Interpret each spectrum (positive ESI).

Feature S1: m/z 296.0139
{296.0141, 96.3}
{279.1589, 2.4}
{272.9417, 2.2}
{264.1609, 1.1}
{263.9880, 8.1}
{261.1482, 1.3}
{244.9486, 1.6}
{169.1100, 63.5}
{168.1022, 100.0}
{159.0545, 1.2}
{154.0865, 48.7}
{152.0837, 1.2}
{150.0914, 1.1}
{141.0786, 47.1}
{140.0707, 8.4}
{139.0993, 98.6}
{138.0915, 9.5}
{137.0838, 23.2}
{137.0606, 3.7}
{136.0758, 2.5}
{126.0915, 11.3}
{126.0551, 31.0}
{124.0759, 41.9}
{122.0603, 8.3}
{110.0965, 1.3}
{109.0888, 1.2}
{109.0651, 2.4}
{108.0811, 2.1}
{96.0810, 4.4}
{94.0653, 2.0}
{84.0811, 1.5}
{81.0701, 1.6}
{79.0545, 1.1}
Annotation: No annotation. It comes off at 6.8 min.

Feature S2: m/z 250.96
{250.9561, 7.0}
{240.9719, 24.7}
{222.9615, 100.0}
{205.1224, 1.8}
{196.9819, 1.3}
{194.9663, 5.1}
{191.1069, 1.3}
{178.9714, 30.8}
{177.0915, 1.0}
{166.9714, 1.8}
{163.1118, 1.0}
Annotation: Reads as inorganic or metal-containing ion. Confidence 0.80. It comes off at 6.9 min.

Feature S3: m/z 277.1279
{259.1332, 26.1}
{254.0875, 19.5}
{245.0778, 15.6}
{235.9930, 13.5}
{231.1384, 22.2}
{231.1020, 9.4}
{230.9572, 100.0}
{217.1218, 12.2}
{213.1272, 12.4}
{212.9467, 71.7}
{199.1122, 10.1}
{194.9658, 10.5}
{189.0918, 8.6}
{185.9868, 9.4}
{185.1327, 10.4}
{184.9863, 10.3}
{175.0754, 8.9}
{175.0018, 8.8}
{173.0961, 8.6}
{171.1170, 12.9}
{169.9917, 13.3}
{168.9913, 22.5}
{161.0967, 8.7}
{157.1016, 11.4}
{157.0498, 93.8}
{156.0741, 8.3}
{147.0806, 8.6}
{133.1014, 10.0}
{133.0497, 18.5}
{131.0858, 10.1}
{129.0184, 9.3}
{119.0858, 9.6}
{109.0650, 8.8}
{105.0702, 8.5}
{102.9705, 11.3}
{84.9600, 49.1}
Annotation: By mass alone: 157.1016 C12H13+, 133.1014 C10H13+, 131.0858 C10H11+, 119.0858 C9H11+, 109.0650 C7H9O+, 105.0702 C8H9+. It comes off at 6.9 min.

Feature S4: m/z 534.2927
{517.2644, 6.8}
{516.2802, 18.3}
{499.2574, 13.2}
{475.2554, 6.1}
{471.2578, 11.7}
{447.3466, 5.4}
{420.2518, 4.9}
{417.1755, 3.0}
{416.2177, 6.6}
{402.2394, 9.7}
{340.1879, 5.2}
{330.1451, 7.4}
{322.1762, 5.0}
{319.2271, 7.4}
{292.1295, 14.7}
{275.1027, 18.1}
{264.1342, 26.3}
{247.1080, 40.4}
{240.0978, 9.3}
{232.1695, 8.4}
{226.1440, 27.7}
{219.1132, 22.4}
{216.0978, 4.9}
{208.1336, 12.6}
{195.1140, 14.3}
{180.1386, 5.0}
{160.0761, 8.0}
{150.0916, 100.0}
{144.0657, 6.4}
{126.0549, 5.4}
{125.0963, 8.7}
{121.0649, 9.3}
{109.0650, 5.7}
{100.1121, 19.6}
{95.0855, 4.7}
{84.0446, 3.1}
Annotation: By mass alone: 150.0916 C9H12NO+, 144.0657 C6H10NO3+, 125.0963 C8H13O+, 121.0649 C8H9O+, 109.0650 C7H9O+, 100.1121 C6H14N+. It comes off at 6.9 min.

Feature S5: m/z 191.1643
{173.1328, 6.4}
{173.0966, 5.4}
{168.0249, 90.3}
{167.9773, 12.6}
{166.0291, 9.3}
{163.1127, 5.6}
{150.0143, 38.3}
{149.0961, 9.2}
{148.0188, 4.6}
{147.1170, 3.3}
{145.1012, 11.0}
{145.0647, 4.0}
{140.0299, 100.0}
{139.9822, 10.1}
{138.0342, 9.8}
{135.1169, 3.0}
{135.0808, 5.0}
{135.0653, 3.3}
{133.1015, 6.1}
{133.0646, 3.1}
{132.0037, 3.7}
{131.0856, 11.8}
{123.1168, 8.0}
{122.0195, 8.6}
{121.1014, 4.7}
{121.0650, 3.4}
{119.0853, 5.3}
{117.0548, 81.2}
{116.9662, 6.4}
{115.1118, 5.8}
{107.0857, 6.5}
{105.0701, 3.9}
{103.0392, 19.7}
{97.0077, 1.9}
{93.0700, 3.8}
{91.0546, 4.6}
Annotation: By mass alone: 115.1118 C7H15O+. It comes off at 6.9 min.

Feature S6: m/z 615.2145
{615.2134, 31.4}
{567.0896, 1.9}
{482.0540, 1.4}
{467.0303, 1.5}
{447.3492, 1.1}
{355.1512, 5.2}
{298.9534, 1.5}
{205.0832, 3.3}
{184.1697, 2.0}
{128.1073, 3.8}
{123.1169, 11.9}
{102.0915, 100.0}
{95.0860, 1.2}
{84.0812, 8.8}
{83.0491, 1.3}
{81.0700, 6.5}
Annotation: By mass alone: 123.1169 C9H15+, 102.0915 C5H12NO+, 84.0812 C5H10N+, 81.0700 C6H9+. It comes off at 6.9 min.

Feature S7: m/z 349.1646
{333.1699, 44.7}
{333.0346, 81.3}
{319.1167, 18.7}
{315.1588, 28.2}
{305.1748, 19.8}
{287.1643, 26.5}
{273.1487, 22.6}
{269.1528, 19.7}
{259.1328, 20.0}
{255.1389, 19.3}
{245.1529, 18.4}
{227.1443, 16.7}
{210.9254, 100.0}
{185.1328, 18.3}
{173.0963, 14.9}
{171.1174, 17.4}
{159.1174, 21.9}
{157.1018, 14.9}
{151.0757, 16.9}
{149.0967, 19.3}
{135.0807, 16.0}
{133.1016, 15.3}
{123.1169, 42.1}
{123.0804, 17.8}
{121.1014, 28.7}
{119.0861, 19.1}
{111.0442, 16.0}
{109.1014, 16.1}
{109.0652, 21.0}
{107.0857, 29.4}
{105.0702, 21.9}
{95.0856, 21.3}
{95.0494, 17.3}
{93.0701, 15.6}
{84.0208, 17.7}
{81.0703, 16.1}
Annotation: By mass alone: 171.1174 C13H15+, 159.1174 C12H15+, 157.1018 C12H13+, 149.0967 C10H13O+, 135.0807 C9H11O+, 133.1016 C10H13+, 123.1169 C9H15+, 121.1014 C9H13+, 119.0861 C9H11+, 111.0442 C6H7O2+, 109.1014 C8H13+, 109.0652 C7H9O+, 107.0857 C8H11+, 105.0702 C8H9+, 95.0856 C7H11+, 95.0494 C6H7O+, 93.0701 C7H9+, 81.0703 C6H9+. It comes off at 6.9 min.

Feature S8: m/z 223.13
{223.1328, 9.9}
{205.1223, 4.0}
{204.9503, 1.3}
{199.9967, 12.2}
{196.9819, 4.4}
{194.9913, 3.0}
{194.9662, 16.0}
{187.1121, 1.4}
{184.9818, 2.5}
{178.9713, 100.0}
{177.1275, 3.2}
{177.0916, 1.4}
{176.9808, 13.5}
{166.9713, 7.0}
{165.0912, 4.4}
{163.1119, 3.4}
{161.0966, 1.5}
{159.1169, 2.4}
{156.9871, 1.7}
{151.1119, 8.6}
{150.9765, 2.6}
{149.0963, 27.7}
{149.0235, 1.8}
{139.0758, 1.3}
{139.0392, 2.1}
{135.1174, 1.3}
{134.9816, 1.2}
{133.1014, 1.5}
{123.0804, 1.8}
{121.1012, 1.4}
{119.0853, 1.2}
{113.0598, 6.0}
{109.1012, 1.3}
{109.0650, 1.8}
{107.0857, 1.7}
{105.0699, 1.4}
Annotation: By mass alone: 151.1119 C10H15O+, 149.0963 C10H13O+, 113.0598 C6H9O2+. It comes off at 7.0 min.

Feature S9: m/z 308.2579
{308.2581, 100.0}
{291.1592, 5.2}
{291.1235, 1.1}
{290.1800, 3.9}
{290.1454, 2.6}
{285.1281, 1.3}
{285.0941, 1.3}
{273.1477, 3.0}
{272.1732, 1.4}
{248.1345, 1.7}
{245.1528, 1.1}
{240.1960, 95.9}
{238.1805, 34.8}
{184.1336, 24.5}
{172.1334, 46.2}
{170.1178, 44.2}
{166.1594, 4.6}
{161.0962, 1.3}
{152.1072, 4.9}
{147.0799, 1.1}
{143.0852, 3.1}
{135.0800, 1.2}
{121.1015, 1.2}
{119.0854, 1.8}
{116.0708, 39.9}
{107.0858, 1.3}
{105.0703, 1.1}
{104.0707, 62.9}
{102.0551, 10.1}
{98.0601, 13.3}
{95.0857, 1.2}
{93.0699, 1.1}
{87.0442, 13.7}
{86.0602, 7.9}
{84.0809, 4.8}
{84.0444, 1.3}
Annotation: By mass alone: 172.1334 C9H18NO2+, 170.1178 C9H16NO2+, 152.1072 C9H14NO+, 116.0708 C5H10NO2+, 104.0707 C4H10NO2+, 102.0551 C4H8NO2+, 98.0601 C5H8NO+, 87.0442 C4H7O2+, 86.0602 C4H8NO+, 84.0809 C5H10N+. It comes off at 7.0 min.

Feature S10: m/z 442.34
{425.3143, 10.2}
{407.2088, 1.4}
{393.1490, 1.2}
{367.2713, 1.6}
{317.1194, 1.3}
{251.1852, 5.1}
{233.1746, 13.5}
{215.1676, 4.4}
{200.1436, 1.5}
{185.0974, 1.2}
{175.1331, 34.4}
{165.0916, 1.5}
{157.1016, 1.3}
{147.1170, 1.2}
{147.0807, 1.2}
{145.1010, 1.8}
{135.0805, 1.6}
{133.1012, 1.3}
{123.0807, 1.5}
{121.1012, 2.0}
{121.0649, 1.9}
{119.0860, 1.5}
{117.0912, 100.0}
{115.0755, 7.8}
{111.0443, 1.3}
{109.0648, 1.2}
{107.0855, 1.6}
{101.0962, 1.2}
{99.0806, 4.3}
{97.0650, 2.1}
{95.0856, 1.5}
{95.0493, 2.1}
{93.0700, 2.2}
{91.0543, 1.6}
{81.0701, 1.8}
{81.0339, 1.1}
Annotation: By mass alone: 117.0912 C6H13O2+, 115.0755 C6H11O2+. It comes off at 7.0 min.

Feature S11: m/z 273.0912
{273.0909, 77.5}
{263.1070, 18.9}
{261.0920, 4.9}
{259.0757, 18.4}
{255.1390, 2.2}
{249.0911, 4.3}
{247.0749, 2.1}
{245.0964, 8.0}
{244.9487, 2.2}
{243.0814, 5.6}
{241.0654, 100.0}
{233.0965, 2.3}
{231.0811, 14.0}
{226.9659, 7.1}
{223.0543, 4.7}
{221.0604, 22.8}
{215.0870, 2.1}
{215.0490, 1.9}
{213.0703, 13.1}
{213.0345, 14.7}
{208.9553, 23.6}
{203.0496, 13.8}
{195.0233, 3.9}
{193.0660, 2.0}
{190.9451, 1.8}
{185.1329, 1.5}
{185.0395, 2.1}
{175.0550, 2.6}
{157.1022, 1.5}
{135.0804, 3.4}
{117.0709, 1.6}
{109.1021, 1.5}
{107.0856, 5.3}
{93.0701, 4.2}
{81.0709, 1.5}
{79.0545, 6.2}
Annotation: By mass alone: 107.0856 C8H11+, 79.0545 C6H7+. It comes off at 7.1 min.

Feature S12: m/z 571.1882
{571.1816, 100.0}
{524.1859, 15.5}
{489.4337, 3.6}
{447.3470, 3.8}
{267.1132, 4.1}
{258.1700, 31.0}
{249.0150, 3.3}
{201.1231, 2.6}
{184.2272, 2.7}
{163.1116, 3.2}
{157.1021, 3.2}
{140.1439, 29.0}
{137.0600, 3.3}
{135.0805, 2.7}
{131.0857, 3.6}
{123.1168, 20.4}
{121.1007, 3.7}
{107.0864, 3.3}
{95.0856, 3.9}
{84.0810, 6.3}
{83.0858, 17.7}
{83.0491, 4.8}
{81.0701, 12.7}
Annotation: By mass alone: 157.1021 C12H13+, 140.1439 C9H18N+, 135.0805 C9H11O+, 131.0857 C10H11+, 123.1168 C9H15+, 121.1007 C9H13+, 107.0864 C8H11+, 95.0856 C7H11+, 84.0810 C5H10N+, 83.0858 C6H11+, 81.0701 C6H9+. Commonly read as 84.0810 (lysine or pipecolate immonium), though other structures fit. It comes off at 7.1 min.

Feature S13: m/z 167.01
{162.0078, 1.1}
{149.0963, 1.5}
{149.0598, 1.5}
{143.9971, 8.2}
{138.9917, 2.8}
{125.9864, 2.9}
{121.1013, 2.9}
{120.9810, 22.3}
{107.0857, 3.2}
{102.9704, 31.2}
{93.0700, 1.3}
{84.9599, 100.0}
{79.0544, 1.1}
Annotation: Likely calcium adduct ion: CaC3H8N2O2Na+. Confidence 0.86. It comes off at 7.2 min.

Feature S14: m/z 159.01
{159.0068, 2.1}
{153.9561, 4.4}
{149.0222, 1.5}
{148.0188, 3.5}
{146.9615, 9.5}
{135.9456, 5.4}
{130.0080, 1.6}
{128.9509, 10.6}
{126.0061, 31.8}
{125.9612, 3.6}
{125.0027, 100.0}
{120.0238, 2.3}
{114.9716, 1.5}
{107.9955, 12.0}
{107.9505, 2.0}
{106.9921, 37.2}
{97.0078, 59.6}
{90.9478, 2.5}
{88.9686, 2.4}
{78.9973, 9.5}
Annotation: Likely calcium adduct ion: CaC6H5N3+. Confidence 0.62. It comes off at 7.2 min.

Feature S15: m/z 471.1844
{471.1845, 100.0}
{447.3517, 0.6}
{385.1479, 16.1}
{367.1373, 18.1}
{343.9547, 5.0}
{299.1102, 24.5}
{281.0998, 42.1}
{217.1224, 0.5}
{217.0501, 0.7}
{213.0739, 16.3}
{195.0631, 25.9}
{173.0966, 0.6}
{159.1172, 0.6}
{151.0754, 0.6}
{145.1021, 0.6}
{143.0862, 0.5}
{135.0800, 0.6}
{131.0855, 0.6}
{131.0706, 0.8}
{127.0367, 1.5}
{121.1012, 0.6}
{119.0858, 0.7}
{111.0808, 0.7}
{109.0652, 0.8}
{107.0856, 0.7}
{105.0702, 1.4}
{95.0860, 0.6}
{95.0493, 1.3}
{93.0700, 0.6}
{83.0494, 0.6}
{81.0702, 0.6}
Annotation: Unassigned. It comes off at 7.2 min.

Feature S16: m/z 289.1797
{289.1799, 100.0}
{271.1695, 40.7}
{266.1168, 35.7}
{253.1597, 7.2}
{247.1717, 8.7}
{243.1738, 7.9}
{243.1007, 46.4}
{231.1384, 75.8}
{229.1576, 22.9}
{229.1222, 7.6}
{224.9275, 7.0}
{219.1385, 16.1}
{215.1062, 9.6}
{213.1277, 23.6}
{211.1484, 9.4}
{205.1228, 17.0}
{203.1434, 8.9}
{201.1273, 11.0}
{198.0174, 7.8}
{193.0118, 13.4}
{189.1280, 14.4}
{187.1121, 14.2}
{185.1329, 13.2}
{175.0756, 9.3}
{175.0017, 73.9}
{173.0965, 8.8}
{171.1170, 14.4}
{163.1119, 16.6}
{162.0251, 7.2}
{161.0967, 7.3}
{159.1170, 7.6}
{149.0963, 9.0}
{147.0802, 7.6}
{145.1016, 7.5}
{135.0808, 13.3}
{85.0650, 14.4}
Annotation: By mass alone: 171.1170 C13H15+, 163.1119 C11H15O+, 159.1170 C12H15+, 149.0963 C10H13O+, 145.1016 C11H13+, 135.0808 C9H11O+, 85.0650 C5H9O+. It comes off at 7.2 min.

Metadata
Source given for the study: Pseudonitzschia
MS platform: Q-Exactive
Study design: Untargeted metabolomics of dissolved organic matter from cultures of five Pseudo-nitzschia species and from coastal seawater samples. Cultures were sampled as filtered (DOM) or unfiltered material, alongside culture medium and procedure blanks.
Run details: setting: coastal seawater site; extract: unfiltered; material: coastal seawater dissolved organic matter
Dataset: Pseudonitzschia Metabolomes
Repository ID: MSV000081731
